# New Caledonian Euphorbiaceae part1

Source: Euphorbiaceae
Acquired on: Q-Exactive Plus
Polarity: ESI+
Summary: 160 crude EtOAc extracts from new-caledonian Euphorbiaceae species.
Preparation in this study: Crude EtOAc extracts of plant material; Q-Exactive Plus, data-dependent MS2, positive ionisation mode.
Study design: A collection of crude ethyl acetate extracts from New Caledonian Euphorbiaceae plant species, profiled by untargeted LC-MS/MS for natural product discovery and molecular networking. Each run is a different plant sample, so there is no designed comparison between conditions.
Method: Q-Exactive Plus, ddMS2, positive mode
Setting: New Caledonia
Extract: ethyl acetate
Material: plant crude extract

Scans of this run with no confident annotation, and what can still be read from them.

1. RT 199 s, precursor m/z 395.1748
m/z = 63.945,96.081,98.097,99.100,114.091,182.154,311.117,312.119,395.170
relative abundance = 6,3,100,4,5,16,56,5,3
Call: By mass alone: 98.097 C6H12N+. No confident formula. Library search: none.

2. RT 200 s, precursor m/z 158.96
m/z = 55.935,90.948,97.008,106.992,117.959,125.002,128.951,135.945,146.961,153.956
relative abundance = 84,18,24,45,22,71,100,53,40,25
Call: Likely inorganic or metal-containing ion. (p = 0.80)

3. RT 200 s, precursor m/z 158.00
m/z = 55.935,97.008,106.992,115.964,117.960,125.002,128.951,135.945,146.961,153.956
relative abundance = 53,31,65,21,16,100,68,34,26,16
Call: Likely inorganic or metal-containing ion. (p = 0.80)

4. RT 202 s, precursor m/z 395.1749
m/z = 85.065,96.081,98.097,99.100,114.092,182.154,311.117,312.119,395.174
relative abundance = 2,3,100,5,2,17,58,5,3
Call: By mass alone: 98.097 C6H12N+. No confident formula. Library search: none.

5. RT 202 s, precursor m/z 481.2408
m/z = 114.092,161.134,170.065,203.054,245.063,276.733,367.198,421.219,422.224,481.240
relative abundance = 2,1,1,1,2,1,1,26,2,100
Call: By mass alone: 114.092 C6H12NO+. No confident formula. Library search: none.

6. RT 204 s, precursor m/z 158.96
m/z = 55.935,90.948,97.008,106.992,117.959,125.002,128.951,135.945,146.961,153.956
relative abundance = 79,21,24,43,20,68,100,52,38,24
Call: Likely inorganic or metal-containing ion. (p = 0.80)

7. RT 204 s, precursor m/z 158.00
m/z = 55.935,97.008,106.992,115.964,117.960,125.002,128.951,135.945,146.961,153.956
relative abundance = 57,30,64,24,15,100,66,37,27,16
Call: Likely inorganic or metal-containing ion. (p = 0.80)

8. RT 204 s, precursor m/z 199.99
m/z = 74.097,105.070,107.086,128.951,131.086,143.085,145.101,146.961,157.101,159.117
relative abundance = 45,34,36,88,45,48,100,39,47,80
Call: Likely iron adduct ion: FeC4H13O3Cl+. A better scan would help confirm this. (p = 0.92)

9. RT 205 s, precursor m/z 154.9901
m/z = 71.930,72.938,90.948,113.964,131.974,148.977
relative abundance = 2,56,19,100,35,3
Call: Likely inorganic or metal-containing ion. (p = 0.80)

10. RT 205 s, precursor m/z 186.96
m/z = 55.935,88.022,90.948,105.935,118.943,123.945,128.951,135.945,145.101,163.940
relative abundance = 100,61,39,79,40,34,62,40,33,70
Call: Likely inorganic or metal-containing ion. (p = 0.80)

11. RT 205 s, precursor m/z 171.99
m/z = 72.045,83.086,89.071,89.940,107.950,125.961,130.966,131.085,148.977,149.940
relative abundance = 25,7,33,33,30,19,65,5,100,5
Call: Likely inorganic or metal-containing ion. (p = 0.80)

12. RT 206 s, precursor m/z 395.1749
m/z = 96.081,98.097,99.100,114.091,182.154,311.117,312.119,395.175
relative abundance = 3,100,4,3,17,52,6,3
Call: By mass alone: 98.097 C6H12N+. No confident formula. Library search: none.

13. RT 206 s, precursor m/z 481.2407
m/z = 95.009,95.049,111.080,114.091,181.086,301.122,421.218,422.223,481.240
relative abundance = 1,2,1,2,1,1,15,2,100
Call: By mass alone: 114.091 C6H12NO+, 95.049 C6H7O+. No confident formula. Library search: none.

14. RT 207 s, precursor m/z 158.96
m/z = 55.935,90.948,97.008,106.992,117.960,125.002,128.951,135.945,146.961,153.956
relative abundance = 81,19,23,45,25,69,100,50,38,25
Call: Likely inorganic or metal-containing ion. (p = 0.80)

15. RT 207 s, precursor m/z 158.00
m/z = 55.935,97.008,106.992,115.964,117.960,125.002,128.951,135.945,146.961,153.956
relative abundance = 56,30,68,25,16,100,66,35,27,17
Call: Likely inorganic or metal-containing ion. (p = 0.80)

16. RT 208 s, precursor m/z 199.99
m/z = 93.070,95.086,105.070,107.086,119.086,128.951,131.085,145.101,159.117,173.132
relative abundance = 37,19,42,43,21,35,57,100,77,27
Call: Likely iron adduct ion: FeC4H13O3Cl+. A better scan would help confirm this. (p = 0.92)

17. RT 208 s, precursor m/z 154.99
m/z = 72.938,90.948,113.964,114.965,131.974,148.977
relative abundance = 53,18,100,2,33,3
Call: Likely inorganic or metal-containing ion. (p = 0.80)

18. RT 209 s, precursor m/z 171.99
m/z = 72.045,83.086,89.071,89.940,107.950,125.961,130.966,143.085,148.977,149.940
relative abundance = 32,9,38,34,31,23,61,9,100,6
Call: Likely inorganic or metal-containing ion. (p = 0.80)

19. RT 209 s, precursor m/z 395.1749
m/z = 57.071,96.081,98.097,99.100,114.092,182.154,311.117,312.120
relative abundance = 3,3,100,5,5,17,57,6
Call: By mass alone: 114.092 C6H12NO+, 98.097 C6H12N+. No confident formula. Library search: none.

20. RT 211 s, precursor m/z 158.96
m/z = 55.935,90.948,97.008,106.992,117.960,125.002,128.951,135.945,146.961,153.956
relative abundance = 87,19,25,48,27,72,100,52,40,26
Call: Likely inorganic or metal-containing ion. (p = 0.80)

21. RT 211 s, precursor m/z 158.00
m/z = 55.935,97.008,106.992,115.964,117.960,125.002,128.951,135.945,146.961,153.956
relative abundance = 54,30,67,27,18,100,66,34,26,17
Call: Likely inorganic or metal-containing ion. (p = 0.80)

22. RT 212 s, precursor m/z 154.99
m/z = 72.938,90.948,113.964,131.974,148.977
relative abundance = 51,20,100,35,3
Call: Likely inorganic or metal-containing ion. (p = 0.80)

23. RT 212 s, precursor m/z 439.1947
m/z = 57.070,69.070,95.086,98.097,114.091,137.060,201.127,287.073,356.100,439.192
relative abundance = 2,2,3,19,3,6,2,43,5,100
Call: By mass alone: 114.091 C6H12NO+, 98.097 C6H12N+, 95.086 C7H11+. No confident formula. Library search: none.

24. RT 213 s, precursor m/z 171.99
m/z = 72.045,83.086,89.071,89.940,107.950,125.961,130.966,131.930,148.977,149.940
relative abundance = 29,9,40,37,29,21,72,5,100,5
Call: Likely inorganic or metal-containing ion. (p = 0.80)

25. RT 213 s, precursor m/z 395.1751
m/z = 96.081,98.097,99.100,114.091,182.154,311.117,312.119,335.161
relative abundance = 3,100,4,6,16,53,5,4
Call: By mass alone: 114.091 C6H12NO+, 98.097 C6H12N+. No confident formula. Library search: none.

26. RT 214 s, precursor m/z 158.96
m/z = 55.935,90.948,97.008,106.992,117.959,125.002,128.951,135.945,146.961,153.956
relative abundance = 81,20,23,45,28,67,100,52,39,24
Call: Likely inorganic or metal-containing ion. (p = 0.80)

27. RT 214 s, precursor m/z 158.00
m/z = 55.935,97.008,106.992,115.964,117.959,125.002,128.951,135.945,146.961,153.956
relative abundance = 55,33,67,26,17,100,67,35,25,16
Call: Likely inorganic or metal-containing ion. (p = 0.80)

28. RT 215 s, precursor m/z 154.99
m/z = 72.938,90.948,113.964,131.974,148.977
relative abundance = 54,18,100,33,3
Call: Likely inorganic or metal-containing ion. (p = 0.80)

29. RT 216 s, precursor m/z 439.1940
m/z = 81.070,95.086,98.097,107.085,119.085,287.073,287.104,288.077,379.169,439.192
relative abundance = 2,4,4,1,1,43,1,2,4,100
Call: By mass alone: 98.097 C6H12N+, 95.086 C7H11+. No confident formula. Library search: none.

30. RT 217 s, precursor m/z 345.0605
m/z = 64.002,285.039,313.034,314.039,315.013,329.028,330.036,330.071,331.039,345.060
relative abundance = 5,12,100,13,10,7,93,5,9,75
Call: No confident formula. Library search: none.

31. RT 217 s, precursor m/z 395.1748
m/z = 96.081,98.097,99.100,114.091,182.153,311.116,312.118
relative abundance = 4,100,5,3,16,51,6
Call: By mass alone: 98.097 C6H12N+. No confident formula. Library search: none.

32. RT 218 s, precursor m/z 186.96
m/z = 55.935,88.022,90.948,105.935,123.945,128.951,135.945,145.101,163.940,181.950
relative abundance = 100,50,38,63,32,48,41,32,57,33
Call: Likely inorganic or metal-containing ion. (p = 0.80)

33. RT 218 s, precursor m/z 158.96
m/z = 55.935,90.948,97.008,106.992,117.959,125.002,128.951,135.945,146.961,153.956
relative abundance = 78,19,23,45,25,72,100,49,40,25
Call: Likely inorganic or metal-containing ion. (p = 0.80)

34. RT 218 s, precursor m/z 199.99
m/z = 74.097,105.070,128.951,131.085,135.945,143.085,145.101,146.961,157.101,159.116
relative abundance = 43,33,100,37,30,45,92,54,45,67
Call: Likely iron adduct ion: FeC4H13O3Cl+. A better scan would help confirm this. (p = 0.92)
